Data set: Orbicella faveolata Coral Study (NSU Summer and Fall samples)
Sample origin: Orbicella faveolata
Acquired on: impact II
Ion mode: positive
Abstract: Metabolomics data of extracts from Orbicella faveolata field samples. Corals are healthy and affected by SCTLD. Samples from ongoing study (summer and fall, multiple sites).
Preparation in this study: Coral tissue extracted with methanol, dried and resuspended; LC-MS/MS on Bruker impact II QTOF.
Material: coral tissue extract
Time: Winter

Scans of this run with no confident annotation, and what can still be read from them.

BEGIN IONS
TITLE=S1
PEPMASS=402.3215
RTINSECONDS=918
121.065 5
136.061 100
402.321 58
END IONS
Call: Likely formula C23H39N5O ([M+H]+, ion C23H40N5O+). (p = 0.70).
Peaks:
- 402.321 = C23H40N5O+ (precursor)
- 136.061 = C5H6N5+
- 121.065 = C8H9O+

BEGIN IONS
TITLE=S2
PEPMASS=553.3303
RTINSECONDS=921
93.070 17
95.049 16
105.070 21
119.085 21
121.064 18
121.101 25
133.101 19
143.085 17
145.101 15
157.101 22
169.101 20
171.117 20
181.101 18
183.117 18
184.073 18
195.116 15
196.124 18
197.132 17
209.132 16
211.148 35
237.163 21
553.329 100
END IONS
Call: Ranked ion formulas (unconfirmed): C37H45O4+, score 0.77. If right, neutral C37H44O4, [M+H]+. Under C37H45O4+: fragments: 237.163 C18H21+, 211.148 C16H19+, 209.132 C16H17+, 197.132 C15H17+, 195.116 C15H15+, 183.117 C14H15+, 181.101 C14H13+, 171.117 C13H15+, 169.101 C13H13+, 157.101 C12H13+, 145.101 C11H13+, 143.085 C11H11+, 133.101 C10H13+, 121.101 C9H13+, 121.064 C8H9O+, 119.085 C9H11+, 105.070 C8H9+, 95.049 C6H7O+, 93.070 C7H9+.

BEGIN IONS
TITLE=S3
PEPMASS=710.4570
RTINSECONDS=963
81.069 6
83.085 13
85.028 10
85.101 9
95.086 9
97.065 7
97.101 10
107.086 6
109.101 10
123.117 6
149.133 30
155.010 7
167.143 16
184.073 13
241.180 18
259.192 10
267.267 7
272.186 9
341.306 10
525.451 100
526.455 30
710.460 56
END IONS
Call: A weak lead: PS 29:0;O, C35H68NO11P, [M+H]+. (p = 0.59).
Peaks:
- 710.460 = C35H69NO11P+ (precursor)
- 525.451 = C32H61O5+
- 341.306 = C21H41O3+
- 272.186 = C14H26NO4+
- 267.267 = C18H35O+
- 241.180 = C14H25O3+
- 167.143 = C11H19O+
- 155.010 = C3H8O5P+
- 149.133 = C11H17+
- 123.117 = C9H15+
- 109.101 = C8H13+
- 107.086 = C8H11+
- 97.101 = C7H13+
- 97.065 = C6H9O+
- 95.086 = C7H11+
- 85.101 = C6H13+
- 85.028 = C4H5O2+
- 83.085 = C6H11+
- 81.069 = C6H9+

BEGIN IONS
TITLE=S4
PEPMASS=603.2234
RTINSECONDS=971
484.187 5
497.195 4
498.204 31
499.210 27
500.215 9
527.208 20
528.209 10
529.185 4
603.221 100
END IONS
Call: Best ion formula, uncertain: C35H31N4O6+. (p = 0.57).
Ranked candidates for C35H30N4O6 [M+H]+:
- 0.46 C=CC1=C(C)C2=NC1=CC1=C(C)C3=C(O)C(O)(C(=O)OC)C(=C4N=C(C=c5[nH]c(c(C=C)c5C)=C2)C(C)=C4C=CC(=O)O)C3=N1
- 0.54 something else
Peaks:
- 603.221 = C35H31N4O6+ (precursor)
- 529.185 = C32H25N4O4+
- 527.208 = C33H27N4O3+
- 484.187 = C28H26N3O5+

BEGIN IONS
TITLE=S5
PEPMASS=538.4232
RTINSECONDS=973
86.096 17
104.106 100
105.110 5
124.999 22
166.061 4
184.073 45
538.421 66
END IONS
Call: Likely formula C28H60NO6P ([M+H]+, ion C28H61NO6P+). Class: Glycerophospholipids. (p = 0.87).
Peaks:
- 538.421 = C28H61NO6P+ (precursor)
- 124.999 = C2H6O4P+
- 104.106 = C5H14NO+
- 86.096 = C5H12N+

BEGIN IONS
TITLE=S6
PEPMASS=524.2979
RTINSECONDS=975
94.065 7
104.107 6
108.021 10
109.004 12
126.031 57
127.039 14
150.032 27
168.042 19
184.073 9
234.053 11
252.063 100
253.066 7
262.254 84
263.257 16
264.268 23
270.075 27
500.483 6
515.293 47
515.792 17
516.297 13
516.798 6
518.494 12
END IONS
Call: A weak lead: PC 16:1;O, C24H46NO9P, [M+H]+. This spectrum alone may not be enough to confirm it. (p = 0.56).
Peaks:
- 264.268 = C18H34N+
- 262.254 = C18H32N+
- 252.063 = C8H15NO6P+
- 234.053 = C8H13NO5P+
- 168.042 = C4H11NO4P+
- 150.032 = C4H9NO3P+
- 127.039 = C6H7O3+
- 126.031 = C2H9NO3P+
- 109.004 = C2H6O3P+
- 104.107 = C5H14NO+
- 94.065 = C6H8N+

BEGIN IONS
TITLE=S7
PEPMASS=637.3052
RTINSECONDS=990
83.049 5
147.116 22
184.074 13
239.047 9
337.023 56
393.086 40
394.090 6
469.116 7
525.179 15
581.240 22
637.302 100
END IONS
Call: Tentatively CC(C)(C)c1ccc(OP2(=O)OCC3(CO2)COP(=O)(Oc2ccc(C(C)(C)C)cc2C(C)(C)C)OC3)c(C(C)(C)C)c1 (C33H50O8P2, [M+H]+). (p = 0.63).
Ranked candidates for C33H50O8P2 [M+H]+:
- 0.63 CC(C)(C)c1ccc(OP2(=O)OCC3(CO2)COP(=O)(Oc2ccc(C(C)(C)C)cc2C(C)(C)C)OC3)c(C(C)(C)C)c1
- 0.37 something else
Peaks:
- 637.302 = C33H51O8P2+ (precursor)
- 581.240 = C29H43O8P2+
- 525.179 = C25H35O8P2+
- 469.116 = C21H27O8P2+
- 393.086 = C15H23O8P2+
- 337.023 = C11H15O8P2+
- 239.047 = C11H12O4P+
- 147.116 = C11H15+
- 83.049 = C5H7O+

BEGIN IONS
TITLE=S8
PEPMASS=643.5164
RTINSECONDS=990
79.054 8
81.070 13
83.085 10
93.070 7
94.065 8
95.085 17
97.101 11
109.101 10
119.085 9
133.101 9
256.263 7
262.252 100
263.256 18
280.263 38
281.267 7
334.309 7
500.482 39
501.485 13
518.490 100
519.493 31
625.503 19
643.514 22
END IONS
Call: [M+H]+ of C36H71N2O5P; a weak lead is CCCCCCCCCC=CCCC=CC(O)C(COP(=O)(O)CCN)NC(=O)CCCCCCCCCCCCCCC or something close to it. (p = 0.64).
Ranked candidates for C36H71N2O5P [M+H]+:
- 0.64 CCCCCCCCCC=CCCC=CC(O)C(COP(=O)(O)CCN)NC(=O)CCCCCCCCCCCCCCC
- 0.36 something else
Peaks:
- 643.514 = C36H72N2O5P+ (precursor)
- 625.503 = C36H70N2O4P+
- 518.490 = C34H64NO2+
- 500.482 = C34H62NO+
- 334.309 = C22H40NO+
- 280.263 = C18H34NO+
- 262.252 = C18H32N+
- 256.263 = C16H34NO+
- 133.101 = C10H13+
- 119.085 = C9H11+
- 109.101 = C8H13+
- 97.101 = C7H13+
- 95.085 = C7H11+
- 94.065 = C6H8N+
- 93.070 = C7H9+
- 83.085 = C6H11+
- 81.070 = C6H9+
- 79.054 = C6H7+

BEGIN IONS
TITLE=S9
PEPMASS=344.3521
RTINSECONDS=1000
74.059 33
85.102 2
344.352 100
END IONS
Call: Likely formula C21H45NO2 ([M+H]+, ion C21H46NO2+). (p = 0.99).
Ranked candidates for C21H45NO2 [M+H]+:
- 0.11 1-amino-3-octadecoxypropan-2-ol, CCCCCCCCCCCCCCCCCCOCC(O)CN
- 0.04 2-amino-3-octadecoxypropan-1-ol, CCCCCCCCCCCCCCCCCCOCC(N)CO
- 0.85 something else
Peaks:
- 344.352 = C21H46NO2+ (precursor)
- 85.102 = C6H13+
- 74.059 = C3H8NO+

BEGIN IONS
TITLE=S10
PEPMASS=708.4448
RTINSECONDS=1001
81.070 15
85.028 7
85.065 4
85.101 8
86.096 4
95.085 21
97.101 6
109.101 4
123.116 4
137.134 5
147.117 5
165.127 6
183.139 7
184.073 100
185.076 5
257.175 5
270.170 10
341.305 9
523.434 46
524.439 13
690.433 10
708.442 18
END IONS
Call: A weak lead: PS 29:1;O, C35H66NO11P, [M+H]+. (p = 0.86).
Peaks:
- 708.442 = C35H67NO11P+ (precursor)
- 690.433 = C35H65NO10P+
- 523.434 = C32H59O5+
- 341.305 = C21H41O3+
- 270.170 = C14H24NO4+
- 257.175 = C14H25O4+
- 183.139 = C11H19O2+
- 165.127 = C11H17O+
- 147.117 = C11H15+
- 123.116 = C9H15+
- 109.101 = C8H13+
- 97.101 = C7H13+
- 95.085 = C7H11+
- 85.101 = C6H13+
- 85.065 = C5H9O+
- 85.028 = C4H5O2+
- 81.070 = C6H9+

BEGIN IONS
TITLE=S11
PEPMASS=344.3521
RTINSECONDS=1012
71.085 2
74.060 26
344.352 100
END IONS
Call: Likely formula C21H45NO2 ([M+H]+, ion C21H46NO2+). (p = 0.99).
Ranked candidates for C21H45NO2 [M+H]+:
- 0.11 1-amino-3-octadecoxypropan-2-ol, CCCCCCCCCCCCCCCCCCOCC(O)CN
- 0.04 2-amino-3-octadecoxypropan-1-ol, CCCCCCCCCCCCCCCCCCOCC(N)CO
- 0.85 something else
Peaks:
- 344.352 = C21H46NO2+ (precursor)
- 74.060 = C3H8NO+
- 71.085 = C5H11+

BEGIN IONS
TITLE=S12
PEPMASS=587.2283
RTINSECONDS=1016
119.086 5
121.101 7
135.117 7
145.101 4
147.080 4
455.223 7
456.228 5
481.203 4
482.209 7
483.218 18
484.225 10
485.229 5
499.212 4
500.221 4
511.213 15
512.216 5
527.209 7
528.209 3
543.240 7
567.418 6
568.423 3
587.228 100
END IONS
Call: Best ion formula, uncertain: C35H31N4O5+. (p = 0.59).
Ranked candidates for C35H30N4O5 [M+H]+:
- 0.11 C=CC1=C(C)c2cc3[nH]c(cc4nc(c5c6[nH]c(cc1n2)c(C)c6C(=O)C5C(=O)OC)C(C=CC(=O)O)=C4C)c(C)c3C=C
- 0.04 C=CC1=C(C)c2cc3[nH]c(cc4nc(c5c6[nH]c(cc1n2)c(C)c6C(=O)C5C(=O)OC)C(C=CC1OO1)=C4C)c(C)c3C=C
- 0.85 something else
Peaks:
- 587.228 = C35H31N4O5+ (precursor)
- 543.240 = C34H31N4O3+
- 527.209 = C33H27N4O3+
- 511.213 = C33H27N4O2+
- 500.221 = C34H30NO3+
- 499.212 = C32H27N4O2+
- 456.228 = C31H28N4+•
- 147.080 = C10H11O+
- 145.101 = C11H13+
- 135.117 = C10H15+
- 121.101 = C9H13+
- 119.086 = C9H11+

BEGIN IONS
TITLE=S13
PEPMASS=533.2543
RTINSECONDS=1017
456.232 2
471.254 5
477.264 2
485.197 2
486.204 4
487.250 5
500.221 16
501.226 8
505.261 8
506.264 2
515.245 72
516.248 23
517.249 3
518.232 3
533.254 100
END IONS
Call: Likely formula C33H32N4O3 ([M+H]+, ion C33H33N4O3+). Class: Tetrapyrroles and derivatives. (p = 0.77).
Peaks:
- 533.254 = C33H33N4O3+ (precursor)
- 515.245 = C33H31N4O2+
- 505.261 = C32H33N4O2+
- 500.221 = C32H28N4O2+•
- 487.250 = C32H31N4O+
- 471.254 = C32H31N4+

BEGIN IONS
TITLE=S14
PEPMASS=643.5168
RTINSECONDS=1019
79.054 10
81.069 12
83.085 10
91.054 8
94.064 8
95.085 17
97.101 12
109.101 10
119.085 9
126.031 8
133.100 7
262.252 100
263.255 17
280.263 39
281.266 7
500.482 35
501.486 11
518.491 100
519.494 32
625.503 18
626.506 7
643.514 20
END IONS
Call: Likely formula C36H71N2O5P ([M+H]+, ion C36H72N2O5P+). (p = 0.70).
Ranked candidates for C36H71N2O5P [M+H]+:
- 0.56 CCCCCCCCCC=CCCC=CC(O)C(COP(=O)(O)CCN)NC(=O)CCCCCCCCCCCCCCC
- 0.44 something else
Peaks:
- 643.514 = C36H72N2O5P+ (precursor)
- 625.503 = C36H70N2O4P+
- 518.491 = C34H64NO2+
- 500.482 = C34H62NO+
- 280.263 = C18H34NO+
- 262.252 = C18H32N+
- 133.100 = C10H13+
- 126.031 = C2H9NO3P+
- 119.085 = C9H11+
- 109.101 = C8H13+
- 97.101 = C7H13+
- 95.085 = C7H11+
- 94.064 = C6H8N+
- 91.054 = C7H7+
- 83.085 = C6H11+
- 81.069 = C6H9+
- 79.054 = C6H7+

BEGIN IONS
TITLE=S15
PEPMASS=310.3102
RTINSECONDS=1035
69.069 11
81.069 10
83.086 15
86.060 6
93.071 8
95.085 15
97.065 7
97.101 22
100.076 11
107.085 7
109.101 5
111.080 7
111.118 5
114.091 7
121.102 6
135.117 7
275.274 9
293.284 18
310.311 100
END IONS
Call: Probably FA 20:1 amide, C20H39NO, as [M+H]+. (p = 0.89).
Peaks:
- 310.311 = C20H40NO+ (precursor)
- 293.284 = C20H37O+
- 275.274 = C20H35+
- 135.117 = C10H15+
- 121.102 = C9H13+
- 114.091 = C6H12NO+
- 111.118 = C8H15+
- 111.080 = C7H11O+
- 109.101 = C8H13+
- 107.085 = C8H11+
- 100.076 = C5H10NO+
- 97.101 = C7H13+
- 97.065 = C6H9O+
- 95.085 = C7H11+
- 93.071 = C7H9+
- 86.060 = C4H8NO+
- 83.086 = C6H11+
- 81.069 = C6H9+
- 69.069 = C5H9+

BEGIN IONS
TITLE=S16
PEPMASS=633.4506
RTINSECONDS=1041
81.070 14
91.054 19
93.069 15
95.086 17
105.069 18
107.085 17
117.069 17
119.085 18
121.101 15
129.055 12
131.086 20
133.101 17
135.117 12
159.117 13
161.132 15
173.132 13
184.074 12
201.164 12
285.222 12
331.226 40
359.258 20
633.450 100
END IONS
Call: Best ion formula, uncertain: C41H61O5+.
Peaks:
- 633.450 = C41H61O5+ (precursor)
- 359.258 = C23H35O3+
- 331.226 = C21H31O3+
- 285.222 = C20H29O+
- 201.164 = C15H21+
- 173.132 = C13H17+
- 161.132 = C12H17+
- 159.117 = C12H15+
- 135.117 = C10H15+
- 133.101 = C10H13+
- 131.086 = C10H11+
- 129.055 = C6H9O3+
- 121.101 = C9H13+
- 119.085 = C9H11+
- 117.069 = C9H9+
- 107.085 = C8H11+
- 105.069 = C8H9+
- 95.086 = C7H11+
- 93.069 = C7H9+
- 91.054 = C7H7+
- 81.070 = C6H9+

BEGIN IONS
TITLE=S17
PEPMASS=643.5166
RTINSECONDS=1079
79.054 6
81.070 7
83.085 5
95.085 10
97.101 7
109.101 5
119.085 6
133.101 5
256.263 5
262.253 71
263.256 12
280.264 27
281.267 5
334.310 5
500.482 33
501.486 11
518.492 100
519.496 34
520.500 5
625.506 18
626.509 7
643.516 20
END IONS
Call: Likely formula C36H71N2O5P ([M+H]+, ion C36H72N2O5P+). (p = 0.70).
Ranked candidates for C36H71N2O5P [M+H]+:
- 0.56 CCCCCCCCCC=CCCC=CC(O)C(COP(=O)(O)CCN)NC(=O)CCCCCCCCCCCCCCC
- 0.44 something else
Peaks:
- 643.516 = C36H72N2O5P+ (precursor)
- 625.506 = C36H70N2O4P+
- 518.492 = C34H64NO2+
- 500.482 = C34H62NO+
- 334.310 = C22H40NO+
- 280.264 = C18H34NO+
- 262.253 = C18H32N+
- 256.263 = C16H34NO+
- 133.101 = C10H13+
- 119.085 = C9H11+
- 109.101 = C8H13+
- 97.101 = C7H13+
- 95.085 = C7H11+
- 83.085 = C6H11+
- 81.070 = C6H9+
- 79.054 = C6H7+

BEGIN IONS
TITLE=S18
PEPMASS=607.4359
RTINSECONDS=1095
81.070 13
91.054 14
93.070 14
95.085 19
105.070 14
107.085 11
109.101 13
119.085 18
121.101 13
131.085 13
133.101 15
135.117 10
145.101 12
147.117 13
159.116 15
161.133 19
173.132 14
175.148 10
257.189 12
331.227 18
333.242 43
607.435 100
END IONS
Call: Best ion formula, uncertain: C39H59O5+.
Peaks:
- 607.435 = C39H59O5+ (precursor)
- 333.242 = C21H33O3+
- 331.227 = C21H31O3+
- 257.189 = C18H25O+
- 175.148 = C13H19+
- 173.132 = C13H17+
- 161.133 = C12H17+
- 159.116 = C12H15+
- 147.117 = C11H15+
- 145.101 = C11H13+
- 135.117 = C10H15+
- 133.101 = C10H13+
- 131.085 = C10H11+
- 121.101 = C9H13+
- 119.085 = C9H11+
- 109.101 = C8H13+
- 107.085 = C8H11+
- 105.070 = C8H9+
- 95.085 = C7H11+
- 93.070 = C7H9+
- 91.054 = C7H7+
- 81.070 = C6H9+

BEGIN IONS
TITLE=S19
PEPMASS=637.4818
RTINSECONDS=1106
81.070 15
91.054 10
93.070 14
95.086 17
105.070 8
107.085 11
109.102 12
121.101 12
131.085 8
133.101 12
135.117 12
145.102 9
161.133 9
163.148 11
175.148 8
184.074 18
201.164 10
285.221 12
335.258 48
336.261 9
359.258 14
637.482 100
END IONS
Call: Small ions: 163.148 C12H19+, 161.133 C12H17+, 145.102 C11H13+, 135.117 C10H15+, 133.101 C10H13+, 131.085 C10H11+, 121.101 C9H13+, 109.102 C8H13+, 107.085 C8H11+, 105.070 C8H9+, 95.086 C7H11+, 93.070 C7H9+, 91.054 C7H7+, 81.070 C6H9+.

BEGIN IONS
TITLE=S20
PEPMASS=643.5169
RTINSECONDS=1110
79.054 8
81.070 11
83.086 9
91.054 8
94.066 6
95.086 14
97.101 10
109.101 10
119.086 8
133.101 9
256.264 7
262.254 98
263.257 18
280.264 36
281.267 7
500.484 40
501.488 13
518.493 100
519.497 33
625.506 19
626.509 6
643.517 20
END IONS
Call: Likely formula C36H71N2O5P ([M+H]+, ion C36H72N2O5P+). (p = 0.70).
Ranked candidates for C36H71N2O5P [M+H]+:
- 0.56 CCCCCCCCCC=CCCC=CC(O)C(COP(=O)(O)CCN)NC(=O)CCCCCCCCCCCCCCC
- 0.44 something else
Peaks:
- 643.517 = C36H72N2O5P+ (precursor)
- 625.506 = C36H70N2O4P+
- 518.493 = C34H64NO2+
- 500.484 = C34H62NO+
- 280.264 = C18H34NO+
- 262.254 = C18H32N+
- 256.264 = C16H34NO+
- 133.101 = C10H13+
- 119.086 = C9H11+
- 109.101 = C8H13+
- 97.101 = C7H13+
- 95.086 = C7H11+
- 94.066 = C6H8N+
- 91.054 = C7H7+
- 83.086 = C6H11+
- 81.070 = C6H9+
- 79.054 = C6H7+

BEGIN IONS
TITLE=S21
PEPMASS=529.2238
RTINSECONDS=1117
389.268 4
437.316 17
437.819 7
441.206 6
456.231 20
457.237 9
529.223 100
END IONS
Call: Likely formula C33H28N4O3 ([M+H]+, ion C33H29N4O3+). This scan alone may not settle the call. (p = 0.73).
Ranked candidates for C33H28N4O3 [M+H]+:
- 0.21 Cc1cc(C)c(-c2c3nc(cc4nc(cc5[nH]c(c6c7[nH]c2cc7C(=O)OC6=O)CC5(C)C)C=C4)C=C3)c(C)c1
- 0.79 something else
Peaks:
- 529.223 = C33H29N4O3+ (precursor)
- 456.231 = C31H28N4+•
- 441.206 = C30H25N4+

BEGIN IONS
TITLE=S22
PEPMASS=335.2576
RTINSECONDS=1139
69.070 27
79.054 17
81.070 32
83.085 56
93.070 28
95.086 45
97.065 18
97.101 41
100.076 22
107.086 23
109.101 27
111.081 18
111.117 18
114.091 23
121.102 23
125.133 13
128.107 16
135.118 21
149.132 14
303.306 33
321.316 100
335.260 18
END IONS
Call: Small ions: 149.132 C11H17+, 128.107 C7H14NO+, 121.102 C9H13+, 114.091 C6H12NO+, 111.117 C8H15+, 111.081 C7H11O+, 109.101 C8H13+, 107.086 C8H11+, 100.076 C5H10NO+, 97.101 C7H13+, 97.065 C6H9O+, 95.086 C7H11+, 93.070 C7H9+, 83.085 C6H11+, 81.070 C6H9+, 79.054 C6H7+, 69.070 C5H9+.
